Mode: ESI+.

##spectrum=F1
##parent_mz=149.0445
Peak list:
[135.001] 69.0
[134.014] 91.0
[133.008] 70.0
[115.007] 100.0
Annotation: Best ion formula, uncertain: C5H9O5+. Much of the strong signal is not assigned to this ion. tR 191 s.

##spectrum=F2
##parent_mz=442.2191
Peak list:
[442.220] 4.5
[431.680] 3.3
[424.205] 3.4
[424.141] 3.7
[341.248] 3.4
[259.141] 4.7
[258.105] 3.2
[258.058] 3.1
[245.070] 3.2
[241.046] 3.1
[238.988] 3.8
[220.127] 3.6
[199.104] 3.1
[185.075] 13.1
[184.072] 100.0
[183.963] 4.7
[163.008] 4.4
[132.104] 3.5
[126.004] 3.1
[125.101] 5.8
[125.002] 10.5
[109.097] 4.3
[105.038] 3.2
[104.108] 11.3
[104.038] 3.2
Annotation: Best ion formula, uncertain: C18H37NO9P+. Class: Glycerophospholipids. Estimated probability 0.69. tR 205 s.
Annotated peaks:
- 104.108 C5H14NO+
- 183.963 C2H3NO7P+
- 442.220 precursor
Ranked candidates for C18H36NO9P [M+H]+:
- CC(=O)OC(COCCCCCCCC(=O)O)COP(=O)([O-])OCC[N+](C)(C)C (0.13)
- other (0.87)

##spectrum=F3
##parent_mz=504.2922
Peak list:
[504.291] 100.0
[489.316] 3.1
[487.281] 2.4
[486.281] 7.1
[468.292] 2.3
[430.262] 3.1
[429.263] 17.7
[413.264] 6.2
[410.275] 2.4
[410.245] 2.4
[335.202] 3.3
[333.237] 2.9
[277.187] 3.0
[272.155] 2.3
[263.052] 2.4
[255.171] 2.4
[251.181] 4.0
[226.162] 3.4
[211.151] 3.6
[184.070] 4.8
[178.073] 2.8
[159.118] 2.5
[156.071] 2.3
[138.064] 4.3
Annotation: Best ion formula, uncertain: C26H43NNaO7+. Estimated probability 0.76. tR 226 s.
Annotated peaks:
- 159.118 C12H15+
- 251.181 C19H23+
- 255.171 C16H24NaO+
- 333.237 C19H34NaO3+
- 335.202 C23H27O2+
- 413.264 C24H38NaO4+
- 430.262 C25H36NO5+
- 486.281 C26H41NNaO6+
- 504.291 precursor

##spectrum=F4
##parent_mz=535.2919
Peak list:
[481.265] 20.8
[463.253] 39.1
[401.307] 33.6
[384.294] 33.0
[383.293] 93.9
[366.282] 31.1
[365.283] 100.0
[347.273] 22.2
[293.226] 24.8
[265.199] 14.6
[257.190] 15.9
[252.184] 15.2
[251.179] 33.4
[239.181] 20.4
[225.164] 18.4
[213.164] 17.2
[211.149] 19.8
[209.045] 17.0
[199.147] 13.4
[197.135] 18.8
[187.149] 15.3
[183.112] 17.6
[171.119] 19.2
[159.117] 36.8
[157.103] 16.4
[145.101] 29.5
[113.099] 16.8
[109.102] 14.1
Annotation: C26H47O9S+; most likely C26H46O9S as [M+H]+. No structure assigned. Estimated probability 0.90. tR 227 s.
Annotated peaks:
- 109.102 C8H13+
- 145.101 C11H13+
- 157.103 C9H17S+
- 159.117 C12H15+
- 171.119 C10H19S+
- 187.149 C14H19+
- 197.135 C12H21S+
- 199.147 C15H19+
- 209.045 C10H9O5+
- 213.164 C16H21+
- 225.164 C17H21+
- 251.179 C19H23+
- 257.190 C18H25O+
- 293.226 C22H29+
- 347.273 C23H39S+
- 401.307 C23H45O3S+
- 463.253 C26H39O5S+
- 481.265 C26H41O6S+

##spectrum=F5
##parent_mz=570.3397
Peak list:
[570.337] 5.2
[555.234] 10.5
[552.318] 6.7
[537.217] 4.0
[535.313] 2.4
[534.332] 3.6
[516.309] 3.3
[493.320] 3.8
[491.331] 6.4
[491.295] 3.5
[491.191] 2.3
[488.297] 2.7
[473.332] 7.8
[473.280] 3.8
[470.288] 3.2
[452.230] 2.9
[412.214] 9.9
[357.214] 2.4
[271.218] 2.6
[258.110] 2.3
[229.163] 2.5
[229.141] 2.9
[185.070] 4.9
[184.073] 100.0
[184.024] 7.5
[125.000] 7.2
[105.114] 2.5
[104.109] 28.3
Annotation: Tentatively the lipid LPC 18:1;O3 (C26H52NO10P, [M+H]+). A better scan would help confirm this. Estimated probability 0.86. tR 234 s.
Annotated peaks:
- 125.000 C2H6O4P+
- 184.024 C7H6NO5+
- 570.337 precursor

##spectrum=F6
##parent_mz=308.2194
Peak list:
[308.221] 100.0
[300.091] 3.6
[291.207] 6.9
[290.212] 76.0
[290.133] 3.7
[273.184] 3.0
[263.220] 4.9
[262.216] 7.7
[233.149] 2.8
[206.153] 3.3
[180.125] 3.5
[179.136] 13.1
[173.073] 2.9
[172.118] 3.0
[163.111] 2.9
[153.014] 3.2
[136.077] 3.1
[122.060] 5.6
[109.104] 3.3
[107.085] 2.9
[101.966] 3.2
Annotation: C18H30NO3+; most likely C18H29NO3 as [M+H]+. No structure assigned. A better scan would help confirm this. Estimated probability 0.72. tR 240 s.
Annotated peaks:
- 122.060 C7H8NO+
- 206.153 C13H20NO+
- 262.216 C17H28NO+
- 290.212 C18H28NO2+
- 308.221 precursor

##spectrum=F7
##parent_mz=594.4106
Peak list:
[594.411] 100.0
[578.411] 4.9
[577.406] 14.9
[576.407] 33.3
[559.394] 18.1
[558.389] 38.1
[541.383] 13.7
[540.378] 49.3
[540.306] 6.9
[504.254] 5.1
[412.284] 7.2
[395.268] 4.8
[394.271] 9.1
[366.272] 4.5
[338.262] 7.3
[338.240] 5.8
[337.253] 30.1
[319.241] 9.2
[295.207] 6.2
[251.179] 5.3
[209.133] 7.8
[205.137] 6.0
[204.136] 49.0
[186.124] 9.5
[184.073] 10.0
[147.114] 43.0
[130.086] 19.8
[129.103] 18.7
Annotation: Tentatively CC(CCC(=O)NCC(=O)NC(CCCCN)C(=O)O)C1CCC2C3C(O)CC4CC(O)CCC4(C)C3CC(O)C12C or a related isomer (C32H55N3O7, [M+H]+). Estimated probability 0.55. tR 245 s.
Annotated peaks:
- 129.103 C6H13N2O+
- 130.086 C6H12NO2+
- 147.114 C6H15N2O2+
- 186.124 C8H16N3O2+
- 209.133 C16H17+
- 251.179 C19H23+
- 295.207 C21H27O+
- 319.241 C24H31+
- 338.262 C15H36N3O5+
- 366.272 C20H36N3O3+
- 394.271 C21H36N3O4+
- 412.284 C21H38N3O5+
- 540.378 C32H50N3O4+
- 558.389 C32H52N3O5+
- 594.411 precursor
Ranked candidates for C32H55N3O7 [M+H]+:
- CC(CCC(=O)NCC(=O)NC(CCCCN)C(=O)O)C1CCC2C3C(O)CC4CC(O)CCC4(C)C3CC(O)C12C (0.55)
- CC(CCC(=O)NCC(=O)NCCCCC(N)C(=O)O)C1CCC2C3C(O)CC4CC(O)CCC4(C)C3CC(O)C12C (0.15)
- other (0.30)

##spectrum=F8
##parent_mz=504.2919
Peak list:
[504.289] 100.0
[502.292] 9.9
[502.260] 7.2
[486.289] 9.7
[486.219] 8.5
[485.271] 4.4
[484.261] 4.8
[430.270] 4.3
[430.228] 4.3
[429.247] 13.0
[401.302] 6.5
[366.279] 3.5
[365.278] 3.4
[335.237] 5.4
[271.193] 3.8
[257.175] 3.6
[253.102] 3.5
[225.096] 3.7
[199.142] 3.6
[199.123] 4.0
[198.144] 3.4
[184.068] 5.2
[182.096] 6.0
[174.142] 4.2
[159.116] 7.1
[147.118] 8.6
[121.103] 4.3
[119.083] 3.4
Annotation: Best ion formula, uncertain: C26H43NNaO7+. Estimated probability 0.54. tR 248 s.
Annotated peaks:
- 182.096 C13H12N+
- 225.096 C8H17O7+
- 257.175 C14H25O4+
- 365.278 C24H38NaO+
- 401.302 C24H42NaO3+
- 504.289 precursor

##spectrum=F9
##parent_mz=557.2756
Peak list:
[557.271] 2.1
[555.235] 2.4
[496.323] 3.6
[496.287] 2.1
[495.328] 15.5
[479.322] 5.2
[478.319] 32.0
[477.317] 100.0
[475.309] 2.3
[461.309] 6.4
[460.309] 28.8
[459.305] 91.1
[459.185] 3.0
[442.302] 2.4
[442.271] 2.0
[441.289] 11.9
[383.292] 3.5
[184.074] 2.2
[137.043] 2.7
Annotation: C26H46NaO9S+; most likely C26H46O9S as [M+Na]+. No structure assigned. Class: Steroids and steroid derivatives. This ion alone may not settle the call. Estimated probability 0.73. tR 249 s.
Annotated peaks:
- 459.305 C26H44NaO5+
- 477.317 C26H46NaO6+
- 557.271 precursor

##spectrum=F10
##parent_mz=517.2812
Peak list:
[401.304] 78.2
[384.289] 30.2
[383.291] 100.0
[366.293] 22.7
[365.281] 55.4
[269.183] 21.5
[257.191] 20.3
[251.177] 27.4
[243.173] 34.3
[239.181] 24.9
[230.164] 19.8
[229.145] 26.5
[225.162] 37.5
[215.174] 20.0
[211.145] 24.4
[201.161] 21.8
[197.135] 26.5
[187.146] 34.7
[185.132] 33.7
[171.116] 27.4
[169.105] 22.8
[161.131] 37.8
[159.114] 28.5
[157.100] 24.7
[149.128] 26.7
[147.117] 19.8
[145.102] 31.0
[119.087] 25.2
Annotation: Best ion formula, uncertain: C26H45O8S+. Estimated probability 0.56. tR 250 s.
Annotated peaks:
- 119.087 C6H15S+
- 145.102 C11H13+
- 147.117 C11H15+
- 157.100 C12H13+
- 161.131 C12H17+
- 169.105 C10H17S+
- 171.116 C13H15+
- 185.132 C14H17+
- 187.146 C14H19+
- 197.135 C12H21S+
- 225.162 C17H21+
- 243.173 C17H23O+
- 401.304 C23H45O3S+
Ranked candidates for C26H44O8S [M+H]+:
- CC(C=CC(C)C1CC(O)C2C3CC(O)C4(O)CC(O)CCC4(C)C3CCC12C)COS(=O)(=O)O (0.15)
- other (0.85)

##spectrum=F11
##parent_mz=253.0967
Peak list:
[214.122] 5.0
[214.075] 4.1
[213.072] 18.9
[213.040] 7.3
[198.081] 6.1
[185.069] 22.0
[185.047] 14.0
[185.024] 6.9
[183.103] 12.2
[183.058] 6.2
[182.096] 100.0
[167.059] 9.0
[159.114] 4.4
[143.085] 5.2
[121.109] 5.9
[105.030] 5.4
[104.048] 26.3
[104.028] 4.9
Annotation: Likely phenytoin, O=C1NC(=O)C(c2ccccc2)(c2ccccc2)N1 (C15H12N2O2, [M+H]+). Estimated probability 0.76. tR 250 s.
Annotated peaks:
- 104.048 C7H6N+
- 143.085 C11H11+
- 167.059 C11H7N2+
- 182.096 C13H12N+
Ranked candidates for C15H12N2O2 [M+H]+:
- phenytoin, O=C1NC(=O)C(c2ccccc2)(c2ccccc2)N1 (0.76)
- 5-imino-4,4-diphenyl-1,3-oxazolidin-2-one, N=C1OC(=O)NC1(c1ccccc1)c1ccccc1 (0.04)
- other (0.20)

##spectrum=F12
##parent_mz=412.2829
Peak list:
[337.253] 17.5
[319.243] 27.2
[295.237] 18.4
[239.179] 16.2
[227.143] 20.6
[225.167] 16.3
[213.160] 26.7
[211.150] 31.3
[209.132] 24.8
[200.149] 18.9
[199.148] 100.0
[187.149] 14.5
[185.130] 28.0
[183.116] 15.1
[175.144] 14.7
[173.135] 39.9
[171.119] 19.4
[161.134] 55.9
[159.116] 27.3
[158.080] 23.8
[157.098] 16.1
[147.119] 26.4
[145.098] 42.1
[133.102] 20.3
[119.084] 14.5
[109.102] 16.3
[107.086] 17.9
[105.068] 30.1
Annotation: The ion is C26H38NO3+. Possibly formed in the source. tR 251 s.

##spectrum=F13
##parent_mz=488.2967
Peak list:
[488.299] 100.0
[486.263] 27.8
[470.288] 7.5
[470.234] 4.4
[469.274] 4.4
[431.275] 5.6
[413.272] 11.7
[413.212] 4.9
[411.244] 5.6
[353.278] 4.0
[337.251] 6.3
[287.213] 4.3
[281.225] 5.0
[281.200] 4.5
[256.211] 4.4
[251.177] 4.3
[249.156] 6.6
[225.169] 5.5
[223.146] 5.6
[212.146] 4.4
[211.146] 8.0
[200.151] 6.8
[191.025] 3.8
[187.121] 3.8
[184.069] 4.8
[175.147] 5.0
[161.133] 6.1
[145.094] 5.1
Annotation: Best ion formula, uncertain: C26H43NNaO6+. Class: Steroids and steroid derivatives. Estimated probability 0.76. tR 254 s.
Annotated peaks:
- 161.133 C12H17+
- 175.147 C13H19+
- 353.278 C23H38NaO+
- 470.288 C26H41NNaO5+
- 488.299 precursor

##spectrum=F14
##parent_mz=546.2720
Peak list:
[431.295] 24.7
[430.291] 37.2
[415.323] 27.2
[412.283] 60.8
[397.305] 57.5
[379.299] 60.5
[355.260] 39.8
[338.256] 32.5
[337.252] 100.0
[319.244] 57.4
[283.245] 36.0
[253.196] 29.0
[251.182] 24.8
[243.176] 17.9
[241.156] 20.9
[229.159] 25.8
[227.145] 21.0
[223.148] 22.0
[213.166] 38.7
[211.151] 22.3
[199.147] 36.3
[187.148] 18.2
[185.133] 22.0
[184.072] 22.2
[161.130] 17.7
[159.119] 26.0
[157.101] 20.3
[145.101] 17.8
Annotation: Best ion formula, uncertain: C26H44NO9S+. Class: Steroids and steroid derivatives. Estimated probability 0.54. tR 254 s.
Annotated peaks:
- 145.101 C11H13+
- 157.101 C12H13+
- 159.119 C9H19S+
- 185.133 C14H17+
- 187.148 C14H19+
- 199.147 C15H19+
- 211.151 C13H23S+
- 213.166 C13H25S+
- 223.148 C17H19+
- 227.145 C13H23OS+
- 229.159 C16H21O+
- 243.176 C14H27OS+
- 251.182 C16H27S+
- 283.245 C18H35S+
- 337.252 C24H33O+
- 355.260 C24H35O2+
Ranked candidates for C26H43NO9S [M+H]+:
- CC(CCC(=O)NCC(=O)O)C1CCC2C3C(O)CC4CC(OS(=O)(=O)O)CCC4(C)C3CC(O)C12C (0.05)
- CC(CCC(=O)NCC(=O)O)C1CCC2C3C(OS(=O)(=O)O)CC4CC(O)CCC4(C)C3CC(O)C12C (0.05)
- other (0.90)

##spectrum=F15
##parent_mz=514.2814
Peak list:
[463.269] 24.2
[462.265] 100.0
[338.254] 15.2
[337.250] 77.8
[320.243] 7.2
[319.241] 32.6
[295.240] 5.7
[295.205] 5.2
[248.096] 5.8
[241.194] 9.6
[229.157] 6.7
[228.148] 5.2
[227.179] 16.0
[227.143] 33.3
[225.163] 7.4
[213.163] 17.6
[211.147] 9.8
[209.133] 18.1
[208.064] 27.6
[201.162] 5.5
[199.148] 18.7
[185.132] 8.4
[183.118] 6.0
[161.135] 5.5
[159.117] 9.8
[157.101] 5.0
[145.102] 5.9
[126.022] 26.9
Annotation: The ion is C26H44NO7S+. Estimated probability 0.97. tR 255 s.
Annotated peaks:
- 126.022 C2H8NO3S+
- 145.102 C11H13+
- 157.101 C12H13+
- 159.117 C12H15+
- 161.135 C9H21S+
- 183.118 C14H15+
- 185.132 C14H17+
- 199.148 C15H19+
- 201.162 C15H21+
- 208.064 C7H14NO4S+
- 209.133 C16H17+
- 211.147 C16H19+
- 213.163 C16H21+
- 225.163 C17H21+
- 227.143 C16H19O+
- 227.179 C17H23+
- 229.157 C16H21O+
- 241.194 C18H25+
- 248.096 C10H18NO4S+
- 295.240 C22H31+
- 319.241 C24H31+
- 337.250 C24H33O+

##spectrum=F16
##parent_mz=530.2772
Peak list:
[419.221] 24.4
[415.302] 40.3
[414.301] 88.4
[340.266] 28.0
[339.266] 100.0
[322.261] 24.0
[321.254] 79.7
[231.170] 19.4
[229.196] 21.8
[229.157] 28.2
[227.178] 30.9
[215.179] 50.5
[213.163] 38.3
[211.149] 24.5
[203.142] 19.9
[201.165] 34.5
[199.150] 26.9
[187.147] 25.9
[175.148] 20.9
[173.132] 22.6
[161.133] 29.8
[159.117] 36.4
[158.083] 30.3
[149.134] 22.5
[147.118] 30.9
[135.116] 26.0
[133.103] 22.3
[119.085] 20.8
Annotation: Tentatively glycodeoxycholic acid 3-sulfate, CC(CCC(=O)NCC(=O)O)C1CCC2C3CCC4CC(OS(=O)(=O)O)CCC4(C)C3CC(O)C12C (C26H43NO8S, [M+H]+). Estimated probability 0.55. tR 264 s.
Annotated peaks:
- 119.085 C9H11+
- 135.116 C10H15+
- 147.118 C11H15+
- 149.134 C11H17+
- 159.117 C12H15+
- 161.133 C12H17+
- 173.132 C13H17+
- 175.148 C13H19+
- 187.147 C14H19+
- 203.142 C14H19O+
- 211.149 C16H19+
- 213.163 C16H21+
- 215.179 C16H23+
- 227.178 C17H23+
- 229.157 C16H21O+
- 229.196 C17H25+
- 321.254 C24H33+
- 339.266 C24H35O+
- 414.301 C23H44NO3S+
- 419.221 C24H35O4S+
Ranked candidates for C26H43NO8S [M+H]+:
- glycodeoxycholic acid 3-sulfate, CC(CCC(=O)NCC(=O)O)C1CCC2C3CCC4CC(OS(=O)(=O)O)CCC4(C)C3CC(O)C12C (0.55)
- CC(CCC(=O)NCC(=O)O)C1CCC2C3C(O)CC4CC(OS(=O)(=O)O)CCC4(C)C3CCC12C (0.09)
- glycochenodeoxycholic acid 7-sulfate, CC(CCC(=O)NCC(=O)O)C1CCC2C3C(OS(=O)(=O)O)CC4CC(O)CCC4(C)C3CCC12C (0.05)
- other (0.31)

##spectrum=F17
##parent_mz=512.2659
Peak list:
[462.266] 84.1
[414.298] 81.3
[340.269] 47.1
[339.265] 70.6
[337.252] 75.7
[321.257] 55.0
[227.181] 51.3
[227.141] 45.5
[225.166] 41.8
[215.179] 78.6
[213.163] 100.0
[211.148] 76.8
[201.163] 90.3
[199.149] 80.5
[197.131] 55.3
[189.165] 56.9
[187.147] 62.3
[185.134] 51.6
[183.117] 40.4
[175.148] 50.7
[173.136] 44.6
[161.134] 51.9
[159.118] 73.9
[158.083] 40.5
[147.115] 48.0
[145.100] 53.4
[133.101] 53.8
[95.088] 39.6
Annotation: Best ion formula, uncertain: C26H42NO7S+. Estimated probability 0.56. tR 264 s.
Annotated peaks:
- 133.101 C10H13+
- 145.100 C11H13+
- 159.118 C12H15+
- 173.136 C10H21S+
- 175.148 C13H19+
- 183.117 C14H15+
- 185.134 C11H21S+
- 187.147 C14H19+
- 189.165 C14H21+
- 197.131 C15H17+
- 199.149 C15H19+
- 201.163 C15H21+
- 211.148 C16H19+
- 213.163 C16H21+
- 215.179 C16H23+
- 225.166 C14H25S+
- 227.141 C16H19O+
- 227.181 C14H27S+
- 321.257 C24H33+
- 337.252 C24H33O+
- 339.265 C24H35O+
- 340.269 C20H38NOS+
- 414.298 C26H40NO3+

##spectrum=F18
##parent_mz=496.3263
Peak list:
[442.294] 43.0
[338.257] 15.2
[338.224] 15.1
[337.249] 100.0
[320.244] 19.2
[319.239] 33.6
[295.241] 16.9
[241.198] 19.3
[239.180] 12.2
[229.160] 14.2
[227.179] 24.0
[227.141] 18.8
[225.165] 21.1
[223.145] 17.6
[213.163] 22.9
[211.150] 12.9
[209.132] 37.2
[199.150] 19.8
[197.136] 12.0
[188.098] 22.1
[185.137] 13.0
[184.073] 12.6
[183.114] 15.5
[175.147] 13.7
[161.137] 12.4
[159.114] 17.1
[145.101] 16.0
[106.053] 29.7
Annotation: The ion is C27H46NO7+. tR 266 s.

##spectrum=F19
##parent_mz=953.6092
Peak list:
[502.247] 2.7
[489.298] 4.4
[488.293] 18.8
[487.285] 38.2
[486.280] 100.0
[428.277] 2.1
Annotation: Tentatively glycocholic acid, CC(CCC(=O)NCC(=O)O)C1CCC2C3C(O)CC4CC(O)CCC4(C)C3CC(O)C12C or a related isomer (C26H43NO6, [2M+Na]+). This ion alone may not settle the call. Estimated probability 0.65. tR 270 s.

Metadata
Source given for the study: animalia
MS platform: maXis
Preparation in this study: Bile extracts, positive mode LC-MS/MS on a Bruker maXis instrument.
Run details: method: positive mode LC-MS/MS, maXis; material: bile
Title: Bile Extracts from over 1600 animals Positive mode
Tags: Bile Acids, Animals, Bile Salts
